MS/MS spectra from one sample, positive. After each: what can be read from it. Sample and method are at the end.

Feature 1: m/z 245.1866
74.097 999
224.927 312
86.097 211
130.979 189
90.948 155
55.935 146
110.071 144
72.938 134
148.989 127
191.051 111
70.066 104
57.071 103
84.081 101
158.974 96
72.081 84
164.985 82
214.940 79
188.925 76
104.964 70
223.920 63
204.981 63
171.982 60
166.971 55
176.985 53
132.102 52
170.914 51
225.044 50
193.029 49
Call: Fragments with one fitting formula: 132.102 C6H14NO2+, 86.097 C5H12N+, 84.081 C5H10N+, 74.097 C4H12N+, 72.081 C4H10N+, 70.066 C4H8N+. Elutes at 0.5 min.

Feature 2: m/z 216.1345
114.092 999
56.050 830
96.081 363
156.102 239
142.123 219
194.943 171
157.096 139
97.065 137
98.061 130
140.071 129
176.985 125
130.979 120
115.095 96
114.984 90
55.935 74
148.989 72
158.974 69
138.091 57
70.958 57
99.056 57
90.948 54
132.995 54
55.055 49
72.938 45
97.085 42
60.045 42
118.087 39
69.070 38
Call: Tentative composition C9H18N3O3+. (p = 0.57). Elutes at 0.5 min.
Assigned peaks: 156.102 C8H14NO2+ (loss of CH4N2O) | 142.123 C8H16NO+ (loss of CH2N2O2) | 140.071 C7H10NO2+ (loss of C2H8N2O) | 138.091 C8H12NO+ (loss of CH6N2O2) | 114.092 C6H12NO+ (loss of C3H6N2O2) | 99.056 C4H7N2O+ (loss of C5H11NO2) | 98.061 C5H8NO+ (loss of C4H10N2O2) | 97.065 C6H9O+ (loss of C3H9N3O2) | 96.081 C6H10N+ (loss of C3H8N2O3) | 60.045 C2H6NO+ (loss of C7H12N2O2) | 56.050 C3H6N+ (loss of C6H12N2O3) | 55.055 C4H7+ (loss of C5H11N3O3)

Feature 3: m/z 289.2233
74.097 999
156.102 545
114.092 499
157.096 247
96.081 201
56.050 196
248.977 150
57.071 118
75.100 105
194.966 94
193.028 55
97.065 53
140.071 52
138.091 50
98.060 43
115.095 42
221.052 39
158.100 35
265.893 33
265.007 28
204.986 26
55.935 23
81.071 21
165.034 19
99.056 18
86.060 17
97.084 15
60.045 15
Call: Fragments with one fitting formula: 114.092 C6H12NO+, 97.065 C6H9O+, 96.081 C6H10N+, 74.097 C4H12N+, 57.071 C4H9+, 56.050 C3H6N+. Elutes at 0.6 min.

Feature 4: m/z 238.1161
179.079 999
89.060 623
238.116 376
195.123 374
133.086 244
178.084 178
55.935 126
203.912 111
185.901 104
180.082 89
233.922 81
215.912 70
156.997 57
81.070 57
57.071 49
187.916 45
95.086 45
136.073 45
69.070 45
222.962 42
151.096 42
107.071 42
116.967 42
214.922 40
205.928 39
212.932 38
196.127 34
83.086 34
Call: Fragments with one fitting formula: 133.086 C6H13O3+, 89.060 C4H9O2+, 81.070 C6H9+. Elutes at 0.6 min.

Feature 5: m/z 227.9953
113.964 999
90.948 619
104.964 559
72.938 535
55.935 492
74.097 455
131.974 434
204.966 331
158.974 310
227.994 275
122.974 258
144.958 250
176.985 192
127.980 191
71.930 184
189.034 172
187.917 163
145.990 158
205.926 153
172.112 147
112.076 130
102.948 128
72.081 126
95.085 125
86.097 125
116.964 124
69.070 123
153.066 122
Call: Reads as inorganic or metal-containing ion. (p = 0.65). Elutes at 0.6 min.

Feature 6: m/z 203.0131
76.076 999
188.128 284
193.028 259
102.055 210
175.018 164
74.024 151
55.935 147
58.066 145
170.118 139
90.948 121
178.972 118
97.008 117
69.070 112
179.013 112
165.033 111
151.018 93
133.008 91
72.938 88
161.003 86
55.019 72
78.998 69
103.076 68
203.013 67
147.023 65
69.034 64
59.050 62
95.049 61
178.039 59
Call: Precursor loses CO to 175.018. Fragments with one fitting formula: 74.024 C2H4NO2+, 69.034 C4H5O+. Elutes at 0.6 min.

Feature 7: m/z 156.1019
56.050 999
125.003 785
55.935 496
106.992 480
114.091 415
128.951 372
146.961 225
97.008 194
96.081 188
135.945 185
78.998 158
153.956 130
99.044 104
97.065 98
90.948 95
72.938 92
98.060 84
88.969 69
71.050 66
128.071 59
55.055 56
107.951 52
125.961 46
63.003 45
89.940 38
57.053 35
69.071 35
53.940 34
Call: Ion C8H14NO2+, likely [M+H]+ of C8H13NO2; structure open. Much of the strong signal is not assigned to this ion. Elutes at 0.6 min.

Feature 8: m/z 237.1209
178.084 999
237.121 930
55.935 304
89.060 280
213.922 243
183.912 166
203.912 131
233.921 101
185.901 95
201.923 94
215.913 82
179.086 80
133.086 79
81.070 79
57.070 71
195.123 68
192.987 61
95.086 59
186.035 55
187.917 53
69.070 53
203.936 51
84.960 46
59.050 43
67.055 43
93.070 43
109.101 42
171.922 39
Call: Tentative composition C10H18N2NaO3+. This ion alone may not settle the call. (p = 0.71). Elutes at 0.6 min.
Assigned peaks: 237.121 C10H18N2NaO3+ precursor | 178.084 C8H13NNaO2+ (loss of C2H5NO) | 133.086 C6H13O3+ (loss of C4H5N2Na) | 109.101 C8H13+ (loss of C2H5N2NaO3) | 95.086 C7H11+ (loss of C3H7N2NaO3) | 93.070 C7H9+ (loss of C3H9N2NaO3) | 89.060 C4H9O2+ (loss of C6H9N2NaO) | 81.070 C6H9+ (loss of C4H9N2NaO3) | 69.070 C5H9+ (loss of C5H9N2NaO3) | 67.055 C5H7+ (loss of C5H11N2NaO3) | 59.050 C3H7O+ (loss of C7H11N2NaO2) | 57.070 C4H9+ (loss of C6H9N2NaO3)

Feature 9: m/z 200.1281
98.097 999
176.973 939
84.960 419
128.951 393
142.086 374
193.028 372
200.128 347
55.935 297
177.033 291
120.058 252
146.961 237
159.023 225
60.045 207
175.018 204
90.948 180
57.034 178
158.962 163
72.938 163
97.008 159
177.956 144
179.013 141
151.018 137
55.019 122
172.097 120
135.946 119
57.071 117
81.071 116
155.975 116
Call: Ion C10H18NO3+, likely [M+H]+ of C10H17NO3; structure open. Much of the strong signal is not assigned to this ion. Elutes at 0.6 min.

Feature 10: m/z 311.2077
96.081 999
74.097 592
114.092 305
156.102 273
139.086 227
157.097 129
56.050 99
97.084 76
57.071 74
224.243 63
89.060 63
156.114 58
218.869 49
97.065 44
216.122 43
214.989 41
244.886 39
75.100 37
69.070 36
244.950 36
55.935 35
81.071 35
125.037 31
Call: Formula candidates: C15H27N4O3+, score 0.62. Top candidate: [M+H]+ of C15H26N4O3. If C15H27N4O3+: main product ions: 157.097 C7H13N2O2+, 156.114 C7H14N3O+, 156.102 C8H14NO2+, 139.086 C7H11N2O+, 114.092 C6H12NO+, 97.065 C6H9O+, 96.081 C6H10N+, 74.097 C4H12N+, 57.071 C4H9+, 56.050 C3H6N+. Elutes at 0.7 min.

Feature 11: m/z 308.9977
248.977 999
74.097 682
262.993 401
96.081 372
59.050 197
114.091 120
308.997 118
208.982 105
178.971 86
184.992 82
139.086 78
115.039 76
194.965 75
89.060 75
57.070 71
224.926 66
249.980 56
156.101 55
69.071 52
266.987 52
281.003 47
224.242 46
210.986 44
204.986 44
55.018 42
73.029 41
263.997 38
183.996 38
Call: Precursor loses CH2O2 to 262.993, C2H4O2 to 248.977. Fragments with one fitting formula: 96.081 C6H10N+, 89.060 C4H9O2+, 74.097 C4H12N+, 69.071 C5H9+, 59.050 C3H7O+, 57.070 C4H9+. Elutes at 0.7 min.

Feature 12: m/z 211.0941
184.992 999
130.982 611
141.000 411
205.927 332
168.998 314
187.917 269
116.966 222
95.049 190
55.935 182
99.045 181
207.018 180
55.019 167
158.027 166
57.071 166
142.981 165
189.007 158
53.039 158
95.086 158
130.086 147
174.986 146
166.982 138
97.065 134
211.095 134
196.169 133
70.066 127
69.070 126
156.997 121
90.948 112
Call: Fragments with one fitting formula: 130.086 C6H12NO2+, 99.045 C5H7O2+, 97.065 C6H9O+, 95.086 C7H11+, 69.070 C5H9+. Elutes at 0.8 min.

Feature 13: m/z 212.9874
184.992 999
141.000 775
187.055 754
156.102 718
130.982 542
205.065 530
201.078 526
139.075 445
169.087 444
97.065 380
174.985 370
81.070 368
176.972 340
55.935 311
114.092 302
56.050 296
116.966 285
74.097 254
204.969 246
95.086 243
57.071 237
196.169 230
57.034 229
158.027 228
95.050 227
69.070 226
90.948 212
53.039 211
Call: Precursor loses CO to 184.992. Elutes at 0.8 min.

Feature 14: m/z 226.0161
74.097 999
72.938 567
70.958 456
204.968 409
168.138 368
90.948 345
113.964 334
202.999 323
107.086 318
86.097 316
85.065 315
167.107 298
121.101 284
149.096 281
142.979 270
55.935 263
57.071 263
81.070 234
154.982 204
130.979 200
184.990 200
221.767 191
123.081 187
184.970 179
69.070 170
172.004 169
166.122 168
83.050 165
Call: Fragments with one fitting formula: 83.050 C5H7O+. Elutes at 0.8 min.

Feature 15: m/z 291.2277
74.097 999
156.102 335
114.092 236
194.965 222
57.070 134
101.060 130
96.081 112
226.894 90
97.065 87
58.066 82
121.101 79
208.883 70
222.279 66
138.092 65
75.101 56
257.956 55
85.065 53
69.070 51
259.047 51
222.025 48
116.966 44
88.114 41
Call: Tentative composition C14H31N2O4+. This ion alone may not settle the call. (p = 0.82). Elutes at 0.8 min.
Assigned peaks: 156.102 C8H14NO2+ (loss of C6H17NO2) | 138.092 C8H12NO+ (loss of C6H19NO3) | 121.101 C9H13+ (loss of C5H18N2O4) | 114.092 C6H12NO+ (loss of C8H19NO3) | 101.060 C5H9O2+ (loss of C9H22N2O2) | 97.065 C6H9O+ (loss of C8H22N2O3) | 96.081 C6H10N+ (loss of C8H21NO4) | 85.065 C5H9O+ | 74.097 C4H12N+ | 69.070 C5H9+ | 58.066 C3H8N+ | 57.070 C4H9+

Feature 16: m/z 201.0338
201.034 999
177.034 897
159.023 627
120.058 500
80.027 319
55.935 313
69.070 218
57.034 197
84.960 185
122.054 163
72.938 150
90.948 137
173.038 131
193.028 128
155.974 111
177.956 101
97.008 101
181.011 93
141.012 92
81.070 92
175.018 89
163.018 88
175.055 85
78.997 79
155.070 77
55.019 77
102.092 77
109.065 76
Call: Precursor loses CO to 173.038, C2H2O to 159.023. Fragments with one fitting formula: 109.065 C7H9O+, 81.070 C6H9+, 69.070 C5H9+. Elutes at 0.8 min.

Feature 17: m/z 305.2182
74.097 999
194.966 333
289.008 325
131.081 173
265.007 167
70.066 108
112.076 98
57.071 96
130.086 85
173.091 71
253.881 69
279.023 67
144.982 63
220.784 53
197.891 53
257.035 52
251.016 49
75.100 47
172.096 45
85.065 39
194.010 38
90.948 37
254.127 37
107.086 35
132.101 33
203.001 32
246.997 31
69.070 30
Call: Fragments with one fitting formula: 130.086 C6H12NO2+, 112.076 C6H10NO+, 74.097 C4H12N+. Elutes at 0.8 min.

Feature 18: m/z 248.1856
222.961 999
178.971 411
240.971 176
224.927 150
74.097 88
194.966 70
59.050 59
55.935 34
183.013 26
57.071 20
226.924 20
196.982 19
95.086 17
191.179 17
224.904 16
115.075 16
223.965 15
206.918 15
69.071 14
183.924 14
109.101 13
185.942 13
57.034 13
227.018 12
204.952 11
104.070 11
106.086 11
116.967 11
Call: Tentative composition C12H26NO4+. Much of the strong signal is not assigned to this ion. Elutes at 0.8 min.

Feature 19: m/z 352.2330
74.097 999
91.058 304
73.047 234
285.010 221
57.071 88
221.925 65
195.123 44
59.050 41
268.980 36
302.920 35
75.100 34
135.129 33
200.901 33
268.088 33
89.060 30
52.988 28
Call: Fragments with one fitting formula: 74.097 C4H12N+, 57.071 C4H9+. Elutes at 0.9 min.

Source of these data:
Source given for the study: environmental samples
MS platform: Q Exactive HF
Preparation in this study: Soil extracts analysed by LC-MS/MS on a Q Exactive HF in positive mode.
Study design: Non-targeted LC-MS/MS profiling of the soil metabolome from a forest, sampled. The runs are soil samples with blanks and pooled QC; no treatment groups are defined.
Method: positive mode LC-MS/MS, Q Exactive HF
Setting: forest
Material: forest soil
Project: Tuebingen Forest Soil Meta-Metabolome
Tags: Soil, Meta-Metabolome
